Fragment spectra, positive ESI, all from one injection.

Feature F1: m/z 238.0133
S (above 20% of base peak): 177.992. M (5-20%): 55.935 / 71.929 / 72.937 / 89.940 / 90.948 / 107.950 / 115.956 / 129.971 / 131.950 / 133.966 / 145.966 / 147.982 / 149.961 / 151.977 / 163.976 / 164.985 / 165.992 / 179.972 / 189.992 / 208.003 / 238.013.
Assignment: Likely inorganic or metal-containing ion. (p = 0.80). Retention time: 1.1 min.

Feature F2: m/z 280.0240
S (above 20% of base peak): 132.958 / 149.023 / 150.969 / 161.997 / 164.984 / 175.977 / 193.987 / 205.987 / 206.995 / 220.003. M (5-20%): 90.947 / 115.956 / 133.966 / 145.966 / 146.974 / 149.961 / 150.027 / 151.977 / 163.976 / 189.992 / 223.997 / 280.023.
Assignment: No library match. Formula: undetermined. Losses from the precursor: C2H4O2 to 220.003, C6H10O4 to 133.966. Retention time: 1.1 min.

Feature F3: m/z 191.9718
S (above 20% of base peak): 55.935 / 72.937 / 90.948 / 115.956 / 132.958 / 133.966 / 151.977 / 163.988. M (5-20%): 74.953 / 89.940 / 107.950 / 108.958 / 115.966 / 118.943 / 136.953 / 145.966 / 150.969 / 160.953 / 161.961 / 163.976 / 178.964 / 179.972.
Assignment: Likely inorganic or metal-containing ion. (p = 0.80). Retention time: 1.1 min.

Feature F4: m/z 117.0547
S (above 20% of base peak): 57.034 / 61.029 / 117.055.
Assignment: C5H9O3+; most likely C5H8O3 as [M+H]+. No structure assigned. (p = 0.75). Retention time: 1.1 min.
Peak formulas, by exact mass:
  m/z 57.034 C3H5O+
  m/z 61.029 C2H5O2+
  m/z 117.055 C5H9O3+ (precursor)

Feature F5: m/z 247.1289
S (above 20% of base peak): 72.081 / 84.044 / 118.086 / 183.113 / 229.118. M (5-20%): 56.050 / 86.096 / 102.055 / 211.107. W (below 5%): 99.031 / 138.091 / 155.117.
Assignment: [M+H]+ of C10H18N2O5; a weak lead is H-glu-val-oh, CC(C)C(NC(=O)C(N)CCC(=O)O)C(=O)O or something close to it. Likely class: Carboxylic acids and derivatives. (p = 0.66). Retention time: 1.1 min.
Structure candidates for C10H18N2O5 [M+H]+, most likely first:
  66% H-glu-val-oh, CC(C)C(NC(=O)C(N)CCC(=O)O)C(=O)O
  4% gamma-glutamylvaline, CC(C)C(NC(=O)CCC(N)C(=O)O)C(=O)O
  30% not listed
Peak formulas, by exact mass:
  m/z 56.050 C3H6N+
  m/z 72.081 C4H10N+
  m/z 84.044 C4H6NO+
  m/z 86.096 C5H12N+
  m/z 102.055 C4H8NO2+
  m/z 118.086 C5H12NO2+
  m/z 138.091 C8H12NO+
  m/z 155.117 C8H15N2O+
  m/z 183.113 C9H15N2O2+
  m/z 211.107 C10H15N2O3+
  m/z 229.118 C10H17N2O4+

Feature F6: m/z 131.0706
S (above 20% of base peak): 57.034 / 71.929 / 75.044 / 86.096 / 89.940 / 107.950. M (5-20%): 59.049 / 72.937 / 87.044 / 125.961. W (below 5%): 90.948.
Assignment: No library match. Formula: undetermined. By mass alone: 87.044 C4H7O2+, 75.044 C3H7O2+, 59.049 C3H7O+, 57.034 C3H5O+. Retention time: 1.2 min.

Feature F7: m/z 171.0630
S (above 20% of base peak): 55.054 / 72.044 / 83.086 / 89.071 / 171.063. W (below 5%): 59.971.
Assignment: Tentative composition C6H12NaO4+. Retention time: 1.2 min.

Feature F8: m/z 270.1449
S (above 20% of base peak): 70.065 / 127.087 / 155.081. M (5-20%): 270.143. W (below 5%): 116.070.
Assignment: [M+H]+ of C12H19N3O4; probably Gly-Pro-Pro, NCC(=O)N1CCCC1C(=O)N1CCCC1C(=O)O or a near isomer. (p = 0.81). Retention time: 1.2 min.
Structure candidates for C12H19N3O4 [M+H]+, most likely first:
  81% Gly-Pro-Pro, NCC(=O)N1CCCC1C(=O)N1CCCC1C(=O)O
  19% not listed
Peak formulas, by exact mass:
  m/z 70.065 C4H8N+
  m/z 127.087 C6H11N2O+
  m/z 155.081 C7H11N2O2+
  m/z 270.143 C12H20N3O4+ (precursor)

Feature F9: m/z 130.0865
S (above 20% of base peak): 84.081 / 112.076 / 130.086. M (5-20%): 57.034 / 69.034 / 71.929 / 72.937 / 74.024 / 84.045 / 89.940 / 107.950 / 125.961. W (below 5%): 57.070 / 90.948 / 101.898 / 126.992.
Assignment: C6H12NO2+; most likely C6H11NO2 as [M+H]+. No structure assigned. (p = 0.89). Retention time: 1.2 min.
Structure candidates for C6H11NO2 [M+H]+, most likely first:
  47% 1-(2-Hydroxyethyl)pyrrolidin-2-one, O=C1CCCN1CCO
  53% not listed
Peak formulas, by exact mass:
  m/z 57.034 C3H5O+
  m/z 69.034 C4H5O+
  m/z 74.024 C2H4NO2+
  m/z 84.045 C4H6NO+
  m/z 84.081 C5H10N+
  m/z 112.076 C6H10NO+
  m/z 130.086 C6H12NO2+ (precursor)

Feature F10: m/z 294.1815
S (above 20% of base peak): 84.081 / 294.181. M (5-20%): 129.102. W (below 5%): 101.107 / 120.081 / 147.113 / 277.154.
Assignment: [M+H]+ of C15H23N3O3; a weak lead is Lysylphenylalanine, NCCCCC(N)C(=O)NC(Cc1ccccc1)C(=O)O or something close to it. (p = 0.59). Retention time: 1.3 min.
Structure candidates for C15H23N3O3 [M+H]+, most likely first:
  59% Lysylphenylalanine, NCCCCC(N)C(=O)NC(Cc1ccccc1)C(=O)O
  6% phenylalanyllysine, NCCCCC(NC(=O)C(N)Cc1ccccc1)C(=O)O
  35% not listed
Peak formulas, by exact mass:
  m/z 84.081 C5H10N+
  m/z 101.107 C5H13N2+
  m/z 120.081 C8H10N+
  m/z 129.102 C6H13N2O+
  m/z 277.154 C15H21N2O3+
  m/z 294.181 C15H24N3O3+ (precursor)

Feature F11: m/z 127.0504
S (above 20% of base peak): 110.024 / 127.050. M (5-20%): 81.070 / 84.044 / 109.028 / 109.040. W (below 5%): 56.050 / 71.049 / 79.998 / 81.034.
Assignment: [M+H]+ of C5H6N2O2, probably Thymine, Cc1cnc(O)nc1O. (p = 0.88). Retention time: 1.4 min.
Structure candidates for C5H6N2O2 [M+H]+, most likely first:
  88% Thymine, Cc1cnc(O)nc1O
  12% not listed
Peak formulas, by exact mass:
  m/z 56.050 C3H6N+
  m/z 71.049 C4H7O+
  m/z 84.044 C4H6NO+
  m/z 109.040 C5H5N2O+
  m/z 110.024 C5H4NO2+
  m/z 127.050 C5H7N2O2+ (precursor)

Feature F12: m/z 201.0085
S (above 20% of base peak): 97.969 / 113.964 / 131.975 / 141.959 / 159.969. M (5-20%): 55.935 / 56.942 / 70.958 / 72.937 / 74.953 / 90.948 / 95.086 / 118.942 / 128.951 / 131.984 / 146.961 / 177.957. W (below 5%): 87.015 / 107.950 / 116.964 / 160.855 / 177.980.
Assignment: Likely inorganic or metal-containing ion. (p = 0.80). Retention time: 1.5 min.

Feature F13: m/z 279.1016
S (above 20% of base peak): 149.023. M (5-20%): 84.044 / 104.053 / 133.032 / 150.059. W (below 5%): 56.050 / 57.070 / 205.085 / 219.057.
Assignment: [M+H]+ of C10H18N2O5S; best candidate, uncertain: gamma-Glutamylmethionine, CSCCC(NC(=O)CCC(N)C(=O)O)C(=O)O. (p = 0.70). Retention time: 1.6 min.
Structure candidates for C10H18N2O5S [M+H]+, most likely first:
  70% gamma-Glutamylmethionine, CSCCC(NC(=O)CCC(N)C(=O)O)C(=O)O
  30% not listed
Peak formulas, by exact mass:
  m/z 84.044 C4H6NO+
  m/z 104.053 C4H10NS+
  m/z 133.032 C5H9O2S+
  m/z 149.023 C8H5O3+
  m/z 150.059 C5H12NO2S+

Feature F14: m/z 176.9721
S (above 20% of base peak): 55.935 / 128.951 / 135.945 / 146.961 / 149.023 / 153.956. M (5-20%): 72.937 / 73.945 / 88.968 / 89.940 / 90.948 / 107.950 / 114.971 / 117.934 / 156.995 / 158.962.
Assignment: Likely inorganic or metal-containing ion. (p = 0.80). Retention time: 2.3 min.

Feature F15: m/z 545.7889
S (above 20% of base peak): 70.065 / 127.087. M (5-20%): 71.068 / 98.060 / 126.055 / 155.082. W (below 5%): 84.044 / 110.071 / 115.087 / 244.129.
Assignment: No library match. Formula: undetermined. By mass alone: 155.082 C7H11N2O2+, 127.087 C6H11N2O+, 126.055 C6H8NO2+, 98.060 C5H8NO+, 70.065 C4H8N+. Often a marker: 70.065 (proline immonium); isomers are possible. Retention time: 3.0 min.

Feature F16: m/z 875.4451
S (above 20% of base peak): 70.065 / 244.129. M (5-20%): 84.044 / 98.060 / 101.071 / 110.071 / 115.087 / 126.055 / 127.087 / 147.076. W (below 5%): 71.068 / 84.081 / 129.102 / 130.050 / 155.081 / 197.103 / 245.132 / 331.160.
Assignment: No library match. Formula: undetermined. By mass alone: 147.076 C5H11N2O3+, 127.087 C6H11N2O+, 126.055 C6H8NO2+, 115.087 C5H11N2O+, 110.071 C5H8N3+, 101.071 C4H9N2O+, 98.060 C5H8NO+, 84.044 C4H6NO+, 70.065 C4H8N+. Often a marker: 110.071 (histidine immonium), 70.065 (proline immonium); isomers are possible. Retention time: 3.2 min.

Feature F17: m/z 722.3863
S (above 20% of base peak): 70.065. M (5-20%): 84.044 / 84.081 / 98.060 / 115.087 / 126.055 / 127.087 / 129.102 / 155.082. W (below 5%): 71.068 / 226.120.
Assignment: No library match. Formula: undetermined. By mass alone: 155.082 C7H11N2O2+, 129.102 C6H13N2O+, 127.087 C6H11N2O+, 126.055 C6H8NO2+, 115.087 C5H11N2O+, 98.060 C5H8NO+, 84.081 C5H10N+, 84.044 C4H6NO+, 70.065 C4H8N+. Often a marker: 70.065 (proline immonium); isomers are possible. Retention time: 3.2 min.

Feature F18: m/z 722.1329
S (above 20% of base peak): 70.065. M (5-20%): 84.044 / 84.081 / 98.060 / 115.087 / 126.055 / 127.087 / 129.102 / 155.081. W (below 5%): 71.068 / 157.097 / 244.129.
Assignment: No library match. Formula: undetermined. By mass alone: 155.081 C7H11N2O2+, 129.102 C6H13N2O+, 127.087 C6H11N2O+, 126.055 C6H8NO2+, 115.087 C5H11N2O+, 98.060 C5H8NO+, 84.081 C5H10N+, 84.044 C4H6NO+, 70.065 C4H8N+. Often a marker: 70.065 (proline immonium); isomers are possible. Retention time: 3.2 min.

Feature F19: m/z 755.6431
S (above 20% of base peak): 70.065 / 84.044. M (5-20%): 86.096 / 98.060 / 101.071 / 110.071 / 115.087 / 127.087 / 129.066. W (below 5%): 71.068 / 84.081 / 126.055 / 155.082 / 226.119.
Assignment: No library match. Formula: undetermined. By mass alone: 129.066 C5H9N2O2+, 127.087 C6H11N2O+, 115.087 C5H11N2O+, 110.071 C5H8N3+, 101.071 C4H9N2O+, 98.060 C5H8NO+, 86.096 C5H12N+, 84.044 C4H6NO+, 70.065 C4H8N+. Often a marker: 84.044 (glutamate or glutamine fragment), 70.065 (proline immonium); isomers are possible. Retention time: 3.2 min.

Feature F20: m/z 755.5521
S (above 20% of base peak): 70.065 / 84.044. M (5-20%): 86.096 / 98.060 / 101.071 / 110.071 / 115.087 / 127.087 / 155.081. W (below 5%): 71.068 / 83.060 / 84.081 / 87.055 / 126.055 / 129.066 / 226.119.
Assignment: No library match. Ranked ion formulas (unconfirmed): C40H75N4O9+ 0.27. By mass alone: 127.087 C6H11N2O+, 115.087 C5H11N2O+, 110.071 C5H8N3+, 101.071 C4H9N2O+, 98.060 C5H8NO+, 86.096 C5H12N+, 84.044 C4H6NO+, 70.065 C4H8N+. Often a marker: 84.044 (glutamate or glutamine fragment), 70.065 (proline immonium); isomers are possible. Retention time: 3.3 min.

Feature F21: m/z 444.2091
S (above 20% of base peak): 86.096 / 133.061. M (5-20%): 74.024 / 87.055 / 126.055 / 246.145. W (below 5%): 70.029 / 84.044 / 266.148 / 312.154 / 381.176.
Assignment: C18H30N5O8+; most likely C18H29N5O8 as [M+H]+. No structure assigned. (p = 0.85). Retention time: 3.3 min.
Structure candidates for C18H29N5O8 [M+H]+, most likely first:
  16% CC(C)CC(NC(=O)C(CO)NC(=O)C1CCC(=O)N1)C(=O)NC(CC(N)=O)C(=O)O (in silico)
  84% not listed
Peak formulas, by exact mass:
  m/z 70.029 C3H4NO+
  m/z 74.024 C2H4NO2+
  m/z 84.044 C4H6NO+
  m/z 86.096 C5H12N+
  m/z 87.055 C3H7N2O+
  m/z 126.055 C6H8NO2+
  m/z 133.061 C4H9N2O3+
  m/z 246.145 C10H20N3O4+

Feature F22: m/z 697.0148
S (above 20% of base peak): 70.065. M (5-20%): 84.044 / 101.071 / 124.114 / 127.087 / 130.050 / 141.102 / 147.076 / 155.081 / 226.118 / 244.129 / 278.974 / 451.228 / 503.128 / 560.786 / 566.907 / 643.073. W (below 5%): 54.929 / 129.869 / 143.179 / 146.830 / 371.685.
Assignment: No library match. Formula: undetermined. By mass alone: 155.081 C7H11N2O2+, 147.076 C5H11N2O3+, 141.102 C7H13N2O+, 130.050 C5H8NO3+, 127.087 C6H11N2O+, 101.071 C4H9N2O+, 84.044 C4H6NO+, 70.065 C4H8N+. Often a marker: 70.065 (proline immonium); isomers are possible. Retention time: 3.4 min.

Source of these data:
Sample origin: Homo sapiens
Acquired on: Q Exactive
Clinical group: cystic fibrosis
Treatment: before Trikafta
Project: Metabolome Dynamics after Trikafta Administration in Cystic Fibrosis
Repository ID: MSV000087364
